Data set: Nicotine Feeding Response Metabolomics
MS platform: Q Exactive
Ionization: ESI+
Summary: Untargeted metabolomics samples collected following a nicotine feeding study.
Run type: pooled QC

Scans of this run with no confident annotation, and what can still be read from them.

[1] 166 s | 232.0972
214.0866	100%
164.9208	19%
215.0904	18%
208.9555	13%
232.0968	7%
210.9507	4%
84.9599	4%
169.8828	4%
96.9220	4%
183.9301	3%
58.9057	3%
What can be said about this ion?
Likely formula C13H13NO3 ([M+H]+, ion C13H14NO3+).
Peaks:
- m/z 214.0866 C13H12NO2+
- m/z 232.0968 precursor

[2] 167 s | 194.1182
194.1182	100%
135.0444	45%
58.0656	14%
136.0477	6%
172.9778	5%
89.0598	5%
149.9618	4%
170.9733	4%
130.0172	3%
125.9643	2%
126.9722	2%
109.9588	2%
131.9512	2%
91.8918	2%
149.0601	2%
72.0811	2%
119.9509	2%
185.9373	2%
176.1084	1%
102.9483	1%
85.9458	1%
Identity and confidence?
Best ion formula, uncertain: C11H16NO2+.
Structure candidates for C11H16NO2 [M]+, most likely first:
- (3-carboxyphenyl)methyl-trimethylazanium, C[N+](C)(C)Cc1cccc(C(=O)O)c1: 0.47
- (4-carboxyphenyl)methyl-trimethylazanium, C[N+](C)(C)Cc1ccc(C(=O)O)cc1: 0.05
- other: 0.48
Peaks:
- m/z 58.0656 C3H8N+
- m/z 135.0444 C8H7O2+
- m/z 194.1182 precursor

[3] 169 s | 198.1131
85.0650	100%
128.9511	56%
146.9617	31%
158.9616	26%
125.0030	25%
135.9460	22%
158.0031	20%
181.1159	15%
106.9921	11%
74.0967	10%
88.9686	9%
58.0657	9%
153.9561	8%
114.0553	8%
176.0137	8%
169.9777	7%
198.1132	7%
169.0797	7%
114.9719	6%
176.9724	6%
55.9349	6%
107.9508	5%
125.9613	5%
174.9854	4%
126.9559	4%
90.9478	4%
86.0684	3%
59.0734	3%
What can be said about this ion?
Best ion formula, uncertain: C10H16NO3+. This spectrum alone may not be enough to confirm it. Much of the strong signal is not assigned to this ion.

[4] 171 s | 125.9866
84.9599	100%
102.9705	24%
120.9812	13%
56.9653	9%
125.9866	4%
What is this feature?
Likely calcium adduct ion: CaC3H4NO2+.

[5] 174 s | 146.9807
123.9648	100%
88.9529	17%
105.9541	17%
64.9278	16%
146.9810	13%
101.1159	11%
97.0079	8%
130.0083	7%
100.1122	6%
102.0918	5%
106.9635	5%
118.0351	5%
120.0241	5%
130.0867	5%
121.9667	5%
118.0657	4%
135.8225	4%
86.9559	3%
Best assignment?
Likely inorganic or metal-containing ion.

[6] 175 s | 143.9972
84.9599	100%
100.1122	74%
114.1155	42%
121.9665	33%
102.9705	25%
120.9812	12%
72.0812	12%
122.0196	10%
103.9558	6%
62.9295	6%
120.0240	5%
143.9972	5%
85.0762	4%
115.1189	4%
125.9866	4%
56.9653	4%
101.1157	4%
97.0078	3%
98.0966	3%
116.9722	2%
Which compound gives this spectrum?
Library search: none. No formula scored well.

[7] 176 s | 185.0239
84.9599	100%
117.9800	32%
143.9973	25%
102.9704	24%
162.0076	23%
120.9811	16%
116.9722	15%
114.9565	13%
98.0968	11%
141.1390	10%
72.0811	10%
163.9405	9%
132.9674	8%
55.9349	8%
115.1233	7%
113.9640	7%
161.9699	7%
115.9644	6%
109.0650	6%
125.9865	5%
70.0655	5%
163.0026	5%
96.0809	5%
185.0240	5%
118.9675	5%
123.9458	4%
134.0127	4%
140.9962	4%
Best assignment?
Likely inorganic or metal-containing ion.

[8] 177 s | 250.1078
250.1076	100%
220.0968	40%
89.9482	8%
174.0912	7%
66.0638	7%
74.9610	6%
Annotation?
Best ion formula, uncertain: C13H16NO4+.
Structure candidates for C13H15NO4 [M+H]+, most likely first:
- Cc1nc2ccc(C(C)(CCO)C(=O)O)cc2o1: 0.07
- 6-[2-(hydroxymethyl)butanoyl]-3-methyl-1,3-benzoxazol-2-one, CCC(CO)C(=O)c1ccc2c(c1)oc(=O)n2C: 0.04
- other: 0.89
Peaks:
- m/z 174.0912 C11H12NO+
- m/z 220.0968 C12H14NO3+
- m/z 250.1076 precursor

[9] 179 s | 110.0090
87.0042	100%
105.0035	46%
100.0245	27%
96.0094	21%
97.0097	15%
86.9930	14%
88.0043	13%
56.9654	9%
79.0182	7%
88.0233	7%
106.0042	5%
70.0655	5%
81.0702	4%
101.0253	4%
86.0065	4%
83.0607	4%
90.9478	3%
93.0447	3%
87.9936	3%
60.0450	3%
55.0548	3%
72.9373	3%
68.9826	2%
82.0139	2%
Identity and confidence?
Likely magnesium adduct ion: MgC3H4NO2+.

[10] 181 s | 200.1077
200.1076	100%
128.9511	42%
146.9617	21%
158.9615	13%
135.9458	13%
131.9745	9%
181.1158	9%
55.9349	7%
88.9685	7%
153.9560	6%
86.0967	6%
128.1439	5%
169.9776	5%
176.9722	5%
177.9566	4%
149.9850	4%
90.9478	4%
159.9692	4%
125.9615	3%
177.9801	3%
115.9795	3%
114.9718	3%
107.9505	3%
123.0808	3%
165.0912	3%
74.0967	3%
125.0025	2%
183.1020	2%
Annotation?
Likely inorganic or metal-containing ion.

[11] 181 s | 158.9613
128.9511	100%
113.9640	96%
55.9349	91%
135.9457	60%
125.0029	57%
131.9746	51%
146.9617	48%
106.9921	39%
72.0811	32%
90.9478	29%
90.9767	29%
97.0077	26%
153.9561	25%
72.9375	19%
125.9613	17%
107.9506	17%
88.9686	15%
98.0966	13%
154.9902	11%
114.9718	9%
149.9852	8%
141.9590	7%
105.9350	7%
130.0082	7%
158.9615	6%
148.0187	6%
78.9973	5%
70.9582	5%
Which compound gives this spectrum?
Likely inorganic or metal-containing ion.

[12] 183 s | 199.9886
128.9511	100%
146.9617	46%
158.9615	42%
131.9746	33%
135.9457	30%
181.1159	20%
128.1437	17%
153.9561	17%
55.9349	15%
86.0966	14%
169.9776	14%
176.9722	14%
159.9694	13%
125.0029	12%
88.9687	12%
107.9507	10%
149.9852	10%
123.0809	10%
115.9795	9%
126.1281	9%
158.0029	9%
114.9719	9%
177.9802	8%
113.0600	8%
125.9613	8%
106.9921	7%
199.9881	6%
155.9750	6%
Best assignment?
Likely inorganic or metal-containing ion.

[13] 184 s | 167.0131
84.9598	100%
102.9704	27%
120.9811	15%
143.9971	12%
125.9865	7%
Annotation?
Likely inorganic or metal-containing ion.

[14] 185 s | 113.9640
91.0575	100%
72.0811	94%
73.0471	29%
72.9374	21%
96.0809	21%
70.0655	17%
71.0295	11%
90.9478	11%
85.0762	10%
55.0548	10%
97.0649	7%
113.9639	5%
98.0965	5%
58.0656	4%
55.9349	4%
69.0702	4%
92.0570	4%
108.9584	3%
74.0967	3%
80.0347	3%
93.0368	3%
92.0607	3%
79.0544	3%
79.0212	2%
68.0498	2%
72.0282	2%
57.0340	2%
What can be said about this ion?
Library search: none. No formula scored well.

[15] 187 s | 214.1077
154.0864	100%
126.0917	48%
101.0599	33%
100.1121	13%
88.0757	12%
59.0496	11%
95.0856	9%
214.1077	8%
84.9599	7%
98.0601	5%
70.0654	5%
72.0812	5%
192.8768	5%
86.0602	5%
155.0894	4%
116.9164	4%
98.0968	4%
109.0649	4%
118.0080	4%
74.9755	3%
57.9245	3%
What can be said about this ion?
Likely formula C10H15NO4 ([M+H]+, ion C10H16NO4+).
Peaks:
- m/z 59.0496 C3H7O+
- m/z 70.0654 C4H8N+
- m/z 72.0812 C4H10N+
- m/z 86.0602 C4H8NO+
- m/z 88.0757 C4H10NO+
- m/z 95.0856 C7H11+
- m/z 98.0601 C5H8NO+
- m/z 100.1121 C6H14N+
- m/z 101.0599 C5H9O2+
- m/z 126.0917 C7H12NO+
- m/z 154.0864 C8H12NO2+
- m/z 214.1077 precursor

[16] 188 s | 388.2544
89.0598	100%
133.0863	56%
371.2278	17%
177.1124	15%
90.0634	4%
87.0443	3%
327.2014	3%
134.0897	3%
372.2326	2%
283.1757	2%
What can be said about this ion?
Likely Octaethylene glycol, OCCOCCOCCOCCOCCOCCOCCOCCO (C16H34O9, [M+NH4]+). Class: Organooxygen compounds.
Structure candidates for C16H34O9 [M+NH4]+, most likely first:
- Octaethylene glycol, OCCOCCOCCOCCOCCOCCOCCOCCO: 0.90
- other: 0.10
Peaks:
- m/z 89.0598 C4H9O2+ from *CCOCCO
- m/z 133.0863 C6H13O3+ from *CCOCCOCCO
- m/z 177.1124 C8H17O4+ from *CCOCCOCCOCCO
- m/z 371.2278 C16H35O9+

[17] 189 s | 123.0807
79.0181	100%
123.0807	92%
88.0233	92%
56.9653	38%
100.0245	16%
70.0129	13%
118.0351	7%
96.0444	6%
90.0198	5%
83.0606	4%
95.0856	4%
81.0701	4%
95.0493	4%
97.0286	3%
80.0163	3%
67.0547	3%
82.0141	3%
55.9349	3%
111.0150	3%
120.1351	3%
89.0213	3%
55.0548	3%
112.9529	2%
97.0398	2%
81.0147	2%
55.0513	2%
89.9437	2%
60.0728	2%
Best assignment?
Likely formula C8H10O ([M+H]+, ion C8H11O+).

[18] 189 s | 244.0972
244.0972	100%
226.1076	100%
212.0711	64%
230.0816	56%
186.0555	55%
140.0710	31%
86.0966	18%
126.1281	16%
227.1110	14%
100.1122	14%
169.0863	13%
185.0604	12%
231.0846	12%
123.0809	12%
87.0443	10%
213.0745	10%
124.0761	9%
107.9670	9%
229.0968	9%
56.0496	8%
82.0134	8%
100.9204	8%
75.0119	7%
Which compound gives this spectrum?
Composition C14H14NO3+; not identified further.
Peaks:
- m/z 56.0496 C3H6N+
- m/z 87.0443 C4H7O2+
- m/z 123.0809 C8H11O+
- m/z 124.0761 C7H10NO+
- m/z 140.0710 C7H10NO2+
- m/z 185.0604 C12H9O2+
- m/z 186.0555 C11H8NO2+
- m/z 212.0711 C13H10NO2+
- m/z 230.0816 C13H12NO3+
- m/z 244.0972 precursor

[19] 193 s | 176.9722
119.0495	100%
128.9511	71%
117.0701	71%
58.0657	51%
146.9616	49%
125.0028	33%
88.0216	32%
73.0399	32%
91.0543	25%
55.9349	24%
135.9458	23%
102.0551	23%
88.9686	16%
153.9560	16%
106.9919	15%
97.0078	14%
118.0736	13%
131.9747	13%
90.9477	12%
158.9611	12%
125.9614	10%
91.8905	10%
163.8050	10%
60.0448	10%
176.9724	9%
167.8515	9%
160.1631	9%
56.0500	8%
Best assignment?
Likely iron adduct ion: FeC3H7NO4+.
